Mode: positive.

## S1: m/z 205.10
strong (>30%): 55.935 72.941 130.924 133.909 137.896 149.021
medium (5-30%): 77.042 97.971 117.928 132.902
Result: Reads as inorganic or metal-containing ion. Confidence 0.80. RT 1201 s.

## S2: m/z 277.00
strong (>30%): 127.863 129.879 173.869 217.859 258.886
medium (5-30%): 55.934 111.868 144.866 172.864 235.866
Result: Reads as inorganic or metal-containing ion. Confidence 0.80. RT 1201 s.

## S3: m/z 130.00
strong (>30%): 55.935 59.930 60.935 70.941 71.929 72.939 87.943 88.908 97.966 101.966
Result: Reads as inorganic or metal-containing ion. Confidence 0.80. RT 1201 s.

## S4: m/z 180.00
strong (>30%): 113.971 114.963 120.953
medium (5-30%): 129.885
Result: Reads as inorganic or metal-containing ion. A better scan would help confirm this. Confidence 0.78. RT 1201 s.

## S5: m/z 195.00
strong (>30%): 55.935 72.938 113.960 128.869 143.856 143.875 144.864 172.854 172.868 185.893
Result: Reads as inorganic or metal-containing ion. A better scan would help confirm this. Confidence 0.78. RT 1201 s.

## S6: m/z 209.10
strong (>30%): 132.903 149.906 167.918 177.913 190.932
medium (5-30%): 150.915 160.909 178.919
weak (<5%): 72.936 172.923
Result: Reads as inorganic or metal-containing ion. Confidence 0.80. RT 1201 s.

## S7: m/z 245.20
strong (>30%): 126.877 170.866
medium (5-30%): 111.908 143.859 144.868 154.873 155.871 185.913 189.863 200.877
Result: Reads as inorganic or metal-containing ion. Confidence 0.80. RT 1201 s.

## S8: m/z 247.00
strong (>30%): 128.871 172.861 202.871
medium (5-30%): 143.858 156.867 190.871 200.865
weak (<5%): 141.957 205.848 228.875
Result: Reads as inorganic or metal-containing ion. Confidence 0.80. The spectrum may be mixed. RT 1201 s.

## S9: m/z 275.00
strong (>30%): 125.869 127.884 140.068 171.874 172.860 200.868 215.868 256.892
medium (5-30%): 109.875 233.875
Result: Reads as inorganic or metal-containing ion. Confidence 0.80. RT 1202 s.

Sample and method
Instrument: ABI Sciex 5600 TripleTOF
Preparation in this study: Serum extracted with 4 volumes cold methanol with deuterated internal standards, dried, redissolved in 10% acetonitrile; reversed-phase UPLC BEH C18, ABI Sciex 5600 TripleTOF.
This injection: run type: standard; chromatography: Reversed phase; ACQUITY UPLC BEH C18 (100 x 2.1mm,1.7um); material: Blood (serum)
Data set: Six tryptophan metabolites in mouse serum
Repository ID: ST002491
